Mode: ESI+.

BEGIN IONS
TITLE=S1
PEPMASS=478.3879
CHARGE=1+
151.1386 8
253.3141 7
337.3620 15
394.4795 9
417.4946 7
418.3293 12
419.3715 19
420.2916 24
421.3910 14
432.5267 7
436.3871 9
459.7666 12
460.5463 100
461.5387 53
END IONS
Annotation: Tentative composition C29H52NO4+. Much of the strong signal is not assigned to this ion. Observed at 5038 s.

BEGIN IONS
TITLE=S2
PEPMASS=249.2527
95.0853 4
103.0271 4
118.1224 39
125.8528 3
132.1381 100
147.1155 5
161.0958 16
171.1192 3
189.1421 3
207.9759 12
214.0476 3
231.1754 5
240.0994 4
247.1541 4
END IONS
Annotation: By mass alone: 132.1381 C7H18NO+, 118.1224 C6H16NO+. Observed at 5039 s.

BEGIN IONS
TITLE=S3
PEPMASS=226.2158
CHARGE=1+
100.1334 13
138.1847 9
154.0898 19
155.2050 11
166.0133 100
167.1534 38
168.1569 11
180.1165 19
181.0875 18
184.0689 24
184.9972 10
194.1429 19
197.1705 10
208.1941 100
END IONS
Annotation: Tentative composition C14H28NO+. This scan alone may not settle the call. Much of the strong signal is not assigned to this ion. Observed at 5048 s.

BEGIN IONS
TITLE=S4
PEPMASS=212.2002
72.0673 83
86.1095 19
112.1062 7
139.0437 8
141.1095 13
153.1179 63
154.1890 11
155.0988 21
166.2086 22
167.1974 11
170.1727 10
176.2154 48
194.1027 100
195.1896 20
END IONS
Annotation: Tentative composition C13H26NO+. Much of the strong signal is not assigned to this ion. Observed at 5050 s.

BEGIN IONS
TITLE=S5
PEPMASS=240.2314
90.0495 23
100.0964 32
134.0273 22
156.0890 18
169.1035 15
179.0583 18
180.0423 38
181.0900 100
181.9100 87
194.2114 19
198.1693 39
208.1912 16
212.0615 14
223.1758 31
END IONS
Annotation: Tentative composition C15H30NO+. Much of the strong signal is not assigned to this ion. Observed at 5058 s.

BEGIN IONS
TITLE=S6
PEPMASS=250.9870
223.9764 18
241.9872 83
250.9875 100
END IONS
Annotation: Likely inorganic or metal-containing ion. This scan alone may not settle the call. Estimated probability 0.78. Observed at 5058 s.

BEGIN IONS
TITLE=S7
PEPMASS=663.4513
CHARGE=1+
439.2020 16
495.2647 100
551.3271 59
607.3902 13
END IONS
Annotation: [M+H]+ of C42H63O4P, probably Tris(2,4-di-tert-butylphenyl)phosphate, CC(C)(C)c1ccc(OP(=O)(Oc2ccc(C(C)(C)C)cc2C(C)(C)C)Oc2ccc(C(C)(C)C)cc2C(C)(C)C)c(C(C)(C)C)c1. Estimated probability 0.80. Observed at 5063 s.
Annotated peaks: 439.2020 C26H32O4P+; 495.2647 C30H40O4P+; 551.3271 C34H48O4P+; 607.3902 C38H56O4P+ loss of C4H8
Structure candidates for C42H63O4P [M+H]+, most likely first: Tris(2,4-di-tert-butylphenyl)phosphate, CC(C)(C)c1ccc(OP(=O)(Oc2ccc(C(C)(C)C)cc2C(C)(C)C)Oc2ccc(C(C)(C)C)cc2C(C)(C)C)c(C(C)(C)C)c1: 80%; tris(3,5-ditert-butylphenyl) phosphate, CC(C)(C)c1cc(OP(=O)(Oc2cc(C(C)(C)C)cc(C(C)(C)C)c2)Oc2cc(C(C)(C)C)cc(C(C)(C)C)c2)cc(C(C)(C)C)c1: 4%; not listed: 16%

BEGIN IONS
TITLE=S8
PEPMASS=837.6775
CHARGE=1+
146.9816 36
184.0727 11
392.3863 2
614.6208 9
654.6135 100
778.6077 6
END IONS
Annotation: Likely the lipid SM 42:1;O2 (C47H95N2O6P, [M+Na]+). Estimated probability 0.81. Observed at 5066 s.
Annotated peaks: 146.9816 C2H5NaO4P+; 654.6135 C42H81NNaO2+; 778.6077 C44H86NNaO6P+ loss of C3H9N

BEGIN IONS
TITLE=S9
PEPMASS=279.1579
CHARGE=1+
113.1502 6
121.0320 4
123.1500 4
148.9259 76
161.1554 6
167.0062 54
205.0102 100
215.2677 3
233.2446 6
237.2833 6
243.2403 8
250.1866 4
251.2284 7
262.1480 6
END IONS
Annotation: The ion is C16H23O4+. This scan alone may not settle the call. Much of the strong signal is not assigned to this ion. Observed at 5068 s.

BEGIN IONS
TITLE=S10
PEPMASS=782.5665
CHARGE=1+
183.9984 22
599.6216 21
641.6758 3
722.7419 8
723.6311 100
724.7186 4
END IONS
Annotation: The ion is C42H82NNaO8P+. This scan alone may not settle the call. Much of the strong signal is not assigned to this ion. Observed at 5072 s.

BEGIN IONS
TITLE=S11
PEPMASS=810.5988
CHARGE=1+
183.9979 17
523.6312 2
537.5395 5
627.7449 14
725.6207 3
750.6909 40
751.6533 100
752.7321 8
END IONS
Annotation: Tentative composition C46H85NO8P+. Much of the strong signal is not assigned to this ion. Observed at 5076 s.

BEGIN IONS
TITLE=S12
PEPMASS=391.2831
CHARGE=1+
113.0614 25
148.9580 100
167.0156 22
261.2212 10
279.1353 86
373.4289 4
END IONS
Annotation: Tentative composition C24H39O4+. Much of the strong signal is not assigned to this ion. Observed at 5099 s.

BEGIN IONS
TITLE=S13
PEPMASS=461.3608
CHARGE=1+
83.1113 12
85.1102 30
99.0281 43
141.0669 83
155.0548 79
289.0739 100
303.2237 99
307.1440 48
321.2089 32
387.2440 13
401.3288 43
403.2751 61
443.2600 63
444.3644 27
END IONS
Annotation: Tentative composition C29H49O4+. This scan alone may not settle the call. Much of the strong signal is not assigned to this ion. Observed at 5104 s.

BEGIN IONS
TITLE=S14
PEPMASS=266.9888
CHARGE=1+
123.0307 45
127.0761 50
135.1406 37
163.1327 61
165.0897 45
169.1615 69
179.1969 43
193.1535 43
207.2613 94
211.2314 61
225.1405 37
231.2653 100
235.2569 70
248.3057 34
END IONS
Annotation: Likely inorganic or metal-containing ion. This scan alone may not settle the call. Estimated probability 0.78. Observed at 5109 s.

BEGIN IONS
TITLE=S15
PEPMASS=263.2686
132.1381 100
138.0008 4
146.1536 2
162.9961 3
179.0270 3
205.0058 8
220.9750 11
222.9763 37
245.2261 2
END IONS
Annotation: Tentative composition C14H35N2O2+. Estimated probability 0.81. Observed at 5110 s.
Annotated peaks: 132.1381 C7H18NO+

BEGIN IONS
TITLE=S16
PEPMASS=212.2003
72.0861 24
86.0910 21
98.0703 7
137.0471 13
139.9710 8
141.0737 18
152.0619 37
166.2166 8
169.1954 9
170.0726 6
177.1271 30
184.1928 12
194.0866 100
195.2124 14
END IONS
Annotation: Tentative composition C13H26NO+. This scan alone may not settle the call. Much of the strong signal is not assigned to this ion. Observed at 5113 s.

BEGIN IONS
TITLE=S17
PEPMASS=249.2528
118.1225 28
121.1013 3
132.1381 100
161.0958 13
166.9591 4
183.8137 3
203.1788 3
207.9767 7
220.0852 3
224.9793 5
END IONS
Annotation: By mass alone: 132.1381 C7H18NO+, 118.1225 C6H16NO+. Observed at 5118 s.

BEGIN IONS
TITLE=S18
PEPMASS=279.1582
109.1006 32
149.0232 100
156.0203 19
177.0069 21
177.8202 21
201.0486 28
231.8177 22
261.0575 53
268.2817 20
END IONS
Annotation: C16H23O4+; most likely C16H22O4 as [M+H]+. No structure assigned. Observed at 5130 s.

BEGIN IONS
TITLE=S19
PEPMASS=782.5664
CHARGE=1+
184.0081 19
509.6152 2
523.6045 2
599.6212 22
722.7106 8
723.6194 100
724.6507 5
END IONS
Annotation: Tentative composition C44H81NO8P+. Much of the strong signal is not assigned to this ion. Observed at 5134 s.

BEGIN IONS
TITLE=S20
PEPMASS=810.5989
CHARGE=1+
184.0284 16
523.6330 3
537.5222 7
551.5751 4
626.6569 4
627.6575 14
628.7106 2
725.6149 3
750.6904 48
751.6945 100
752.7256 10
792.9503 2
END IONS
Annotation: The ion is C46H85NO8P+. This scan alone may not settle the call. Much of the strong signal is not assigned to this ion. Observed at 5138 s.

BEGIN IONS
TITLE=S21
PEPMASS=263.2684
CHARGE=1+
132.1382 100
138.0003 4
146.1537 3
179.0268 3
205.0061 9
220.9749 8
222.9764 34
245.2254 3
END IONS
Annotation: Tentative composition C14H35N2O2+. Estimated probability 0.81. Observed at 5171 s.
Annotated peaks: 132.1382 C7H18NO+

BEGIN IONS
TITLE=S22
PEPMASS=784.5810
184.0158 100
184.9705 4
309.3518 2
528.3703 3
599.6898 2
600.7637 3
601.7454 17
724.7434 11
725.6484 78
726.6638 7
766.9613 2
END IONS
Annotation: Tentative composition C44H83NO8P+. This scan alone may not settle the call. Observed at 5188 s.

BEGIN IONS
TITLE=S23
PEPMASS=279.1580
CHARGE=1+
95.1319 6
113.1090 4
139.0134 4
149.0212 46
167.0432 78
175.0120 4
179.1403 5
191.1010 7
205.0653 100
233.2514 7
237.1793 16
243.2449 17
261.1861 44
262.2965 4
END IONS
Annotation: The ion is C16H23O4+. This scan alone may not settle the call. Much of the strong signal is not assigned to this ion. Observed at 5190 s.

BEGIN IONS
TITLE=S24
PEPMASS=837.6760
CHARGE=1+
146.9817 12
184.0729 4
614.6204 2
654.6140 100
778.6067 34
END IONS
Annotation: Likely the lipid SM 42:1;O2 (C47H95N2O6P, [M+Na]+). Estimated probability 0.83. Observed at 5192 s.
Annotated peaks: 146.9817 C2H5NaO4P+; 778.6067 C44H86NNaO6P+ loss of C3H9N

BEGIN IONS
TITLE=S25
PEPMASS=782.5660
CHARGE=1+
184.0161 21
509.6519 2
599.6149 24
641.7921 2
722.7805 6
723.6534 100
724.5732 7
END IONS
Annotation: Tentative composition C44H81NO8P+. Much of the strong signal is not assigned to this ion. Observed at 5197 s.

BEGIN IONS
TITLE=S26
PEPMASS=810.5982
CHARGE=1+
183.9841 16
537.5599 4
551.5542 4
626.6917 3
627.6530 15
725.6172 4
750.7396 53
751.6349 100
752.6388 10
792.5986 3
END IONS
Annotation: Tentative composition C46H85NO8P+. Observed at 5201 s.

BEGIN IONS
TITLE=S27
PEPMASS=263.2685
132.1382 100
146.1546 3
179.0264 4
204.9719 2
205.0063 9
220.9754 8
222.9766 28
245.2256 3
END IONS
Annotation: Tentative composition C14H35N2O2+. Estimated probability 0.81. Observed at 5232 s.
Annotated peaks: 132.1382 C7H18NO+

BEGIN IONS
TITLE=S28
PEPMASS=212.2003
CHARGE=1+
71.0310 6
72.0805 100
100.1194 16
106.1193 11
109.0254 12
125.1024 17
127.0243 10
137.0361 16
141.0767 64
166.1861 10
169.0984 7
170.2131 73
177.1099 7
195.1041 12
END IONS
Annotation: Tentative composition C13H26NO+. Much of the strong signal is not assigned to this ion. Observed at 5235 s.

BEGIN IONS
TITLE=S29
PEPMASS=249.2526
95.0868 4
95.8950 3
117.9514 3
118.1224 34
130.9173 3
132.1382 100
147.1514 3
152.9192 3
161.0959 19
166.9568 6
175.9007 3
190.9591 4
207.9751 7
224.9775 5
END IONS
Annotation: By mass alone: 132.1382 C7H18NO+, 118.1224 C6H16NO+. Observed at 5244 s.

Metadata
Sample origin: Papio anubis
MS platform: LTQ Orbitrap Velos (Thermo Scientific)
Material: fetal cardiac tissue
Data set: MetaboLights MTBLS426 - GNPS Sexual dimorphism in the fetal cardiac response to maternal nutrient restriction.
